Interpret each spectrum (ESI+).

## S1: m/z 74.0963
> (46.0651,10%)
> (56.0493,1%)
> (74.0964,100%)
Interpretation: Ion formula C4H12N+; adduct and structure open. Confidence 1.00. Retention time: 626 s. Energy setting: 50.
Annotated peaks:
  74.0964 = precursor
  46.0651 = C2H8N+ loss of C2H4

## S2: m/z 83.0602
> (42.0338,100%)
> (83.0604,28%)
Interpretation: Ion formula C4H7N2+; adduct and structure open. A better scan would help confirm this. Confidence 0.98. Retention time: 626 s. Energy setting: 50.
Annotated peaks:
  83.0604 = precursor
  42.0338 = C2H4N+ loss of C2H3N

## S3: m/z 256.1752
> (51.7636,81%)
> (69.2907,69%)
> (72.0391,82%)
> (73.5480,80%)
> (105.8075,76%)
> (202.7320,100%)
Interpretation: Ion formula probably C10H26NO6+. Another ion of the same compound would help confirm this. Much of the strong signal is not assigned to this ion. Retention time: 628 s. Energy setting: 50.

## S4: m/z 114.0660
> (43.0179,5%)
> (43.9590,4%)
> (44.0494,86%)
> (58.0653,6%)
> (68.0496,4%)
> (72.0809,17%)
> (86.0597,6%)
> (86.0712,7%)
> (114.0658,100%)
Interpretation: [M+H]+ of C4H7N3O, probably Creatinine, CN1CC(=O)NC1=N. Class: Carboxylic acids and derivatives. Confidence 0.87. Retention time: 627 s. Energy setting: 50.
Possible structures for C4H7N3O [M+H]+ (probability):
  Creatinine, CN1CC(=O)NC1=N (0.87)
  other (0.13)
Annotated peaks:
  114.0658 = precursor
  86.0712 = C3H8N3+ loss of CO
  58.0653 = C3H8N+ loss of CN2O
  44.0494 = C2H6N+ loss of C2H2N2O
  43.0179 = C2H3O+ loss of C2H5N3

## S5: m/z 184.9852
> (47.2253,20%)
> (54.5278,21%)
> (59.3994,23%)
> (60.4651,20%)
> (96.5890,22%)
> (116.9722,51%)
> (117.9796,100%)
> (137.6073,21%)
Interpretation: Likely inorganic or metal-containing ion. A better scan would help confirm this. Confidence 0.78. Retention time: 625 s. Energy setting: 50.

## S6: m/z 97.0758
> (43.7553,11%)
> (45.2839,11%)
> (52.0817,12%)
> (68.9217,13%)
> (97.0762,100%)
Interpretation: Ion formula C5H9N2+; adduct and structure open. A better scan would help confirm this. Retention time: 627 s. Energy setting: 50.

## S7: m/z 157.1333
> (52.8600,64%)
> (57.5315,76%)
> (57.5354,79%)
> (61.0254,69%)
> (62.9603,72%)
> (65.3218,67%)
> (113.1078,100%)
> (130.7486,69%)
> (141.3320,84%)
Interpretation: Ion formula probably C8H17N2O+. Much of the strong signal is not assigned to this ion. Retention time: 626 s. Energy setting: 50.

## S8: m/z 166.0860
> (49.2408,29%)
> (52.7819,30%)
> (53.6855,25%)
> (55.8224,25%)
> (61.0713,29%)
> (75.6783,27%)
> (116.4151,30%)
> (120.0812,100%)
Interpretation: Ion formula C9H12NO2+; adduct and structure open. A better scan would help confirm this. Much of the strong signal is not assigned to this ion. Retention time: 625 s. Energy setting: 50.

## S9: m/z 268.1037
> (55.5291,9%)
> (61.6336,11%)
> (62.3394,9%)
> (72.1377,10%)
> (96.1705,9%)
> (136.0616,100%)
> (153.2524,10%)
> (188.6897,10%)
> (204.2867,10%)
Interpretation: Ion formula C10H14N5O4+; adduct and structure open. A better scan would help confirm this. Confidence 0.97. Retention time: 625 s. Energy setting: 50.
Possible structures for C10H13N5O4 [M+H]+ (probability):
  2-(hydroxymethyl)-5-(2-imino-1H-purin-9-yl)oxolane-3,4-diol, N=c1nc2c(c[nH]1)ncn2C1OC(CO)C(O)C1O (0.14)
  Adenosine, Nc1ncnc2c1ncn2C1OC(CO)C(O)C1O (0.05)
  2-(6-aminopurin-9-yl)oxane-3,4,5-triol, Nc1ncnc2c1ncn2C1OCC(O)C(O)C1O (0.04)
  other (0.77)
Annotated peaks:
  136.0616 = C5H6N5+

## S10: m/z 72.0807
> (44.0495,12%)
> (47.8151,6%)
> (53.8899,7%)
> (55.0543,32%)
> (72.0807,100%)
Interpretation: Ion C4H10N+, likely [M+H]+ of C4H9N; structure open. Confidence 0.88. Retention time: 625 s. Energy setting: 50.
Possible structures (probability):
  Pyrrolidine, C1CCNC1 as [M+H]+ (0.22)
  1-aminobutan-2-ol, CCC(O)CN as [M+H-H2O]+ (0.03)
  other (0.75)
Annotated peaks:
  72.0807 = precursor
  55.0543 = C4H7+ loss of NH3
  44.0495 = C2H6N+ loss of C2H4

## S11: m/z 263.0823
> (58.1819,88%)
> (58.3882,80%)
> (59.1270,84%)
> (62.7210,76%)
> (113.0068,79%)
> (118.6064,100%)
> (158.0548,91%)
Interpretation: Ion formula C8H20KN2O3S+; adduct and structure open. Another ion of the same compound would help confirm this. Much of the strong signal is not assigned to this ion. Retention time: 625 s. Energy setting: 50.

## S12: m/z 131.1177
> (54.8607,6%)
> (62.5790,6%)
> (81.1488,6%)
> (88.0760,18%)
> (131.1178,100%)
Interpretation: Ion C6H15N2O+, likely [M+H]+ of C6H14N2O; structure open. A better scan would help confirm this. Confidence 0.82. Retention time: 628 s. Energy setting: 50.
Possible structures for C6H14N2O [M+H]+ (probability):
  1-Piperazineethanol, OCCN1CCNCC1 (0.23)
  other (0.77)
Annotated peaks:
  131.1178 = precursor
  88.0760 = C4H10NO+ loss of C2H5N

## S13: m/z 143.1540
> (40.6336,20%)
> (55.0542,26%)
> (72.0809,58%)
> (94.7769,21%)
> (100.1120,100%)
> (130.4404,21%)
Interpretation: Ion formula C8H19N2+; adduct and structure open. Confidence 1.00. Retention time: 626 s. Energy setting: 50.
Annotated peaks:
  100.1120 = C6H14N+ loss of C2H5N
  72.0809 = C4H10N+ loss of C4H9N
  55.0542 = C4H7+ loss of C4H12N2

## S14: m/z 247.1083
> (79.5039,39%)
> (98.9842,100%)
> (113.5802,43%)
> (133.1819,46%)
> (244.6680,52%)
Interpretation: Ion formula C8H20N2NaO3S+; adduct and structure open. Another ion of the same compound would help confirm this. Much of the strong signal is not assigned to this ion. Retention time: 625 s. Energy setting: 50.

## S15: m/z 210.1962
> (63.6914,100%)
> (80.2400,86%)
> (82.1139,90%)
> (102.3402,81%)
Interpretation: Ion formula probably C12H24N3+. A better scan would help confirm this. Much of the strong signal is not assigned to this ion. Retention time: 627 s. Energy setting: 50.

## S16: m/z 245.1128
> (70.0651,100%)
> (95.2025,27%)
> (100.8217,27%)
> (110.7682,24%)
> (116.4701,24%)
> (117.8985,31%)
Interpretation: Ion formula C10H17N2O5+; adduct and structure open. A better scan would help confirm this. Much of the strong signal is not assigned to this ion. Retention time: 627 s. Energy setting: 50.

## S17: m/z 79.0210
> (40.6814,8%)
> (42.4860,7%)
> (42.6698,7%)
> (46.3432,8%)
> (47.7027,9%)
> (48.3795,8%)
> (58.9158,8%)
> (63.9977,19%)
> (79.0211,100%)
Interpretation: Ion formula C2H7OS+; adduct and structure open. A better scan would help confirm this. Retention time: 625 s. Energy setting: 50.

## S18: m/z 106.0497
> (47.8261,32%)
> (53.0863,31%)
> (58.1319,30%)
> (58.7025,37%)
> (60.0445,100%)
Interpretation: Ion formula C3H8NO3+; adduct and structure open. A better scan would help confirm this. Much of the strong signal is not assigned to this ion. Retention time: 627 s. Energy setting: 50.

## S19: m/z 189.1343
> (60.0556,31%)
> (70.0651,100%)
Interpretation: Ion formula C7H17N4O2+; adduct and structure open. Confidence 0.99. Retention time: 625 s. Energy setting: 50.
Annotated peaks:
  70.0651 = C4H8N+

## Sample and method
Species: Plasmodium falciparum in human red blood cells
MS platform: Thermo Orbitrap Exploris 240
Health: infected
Dose: 41 µM
Strain: PfD7-GFP
Material: red blood cells
Time: 8 h
Run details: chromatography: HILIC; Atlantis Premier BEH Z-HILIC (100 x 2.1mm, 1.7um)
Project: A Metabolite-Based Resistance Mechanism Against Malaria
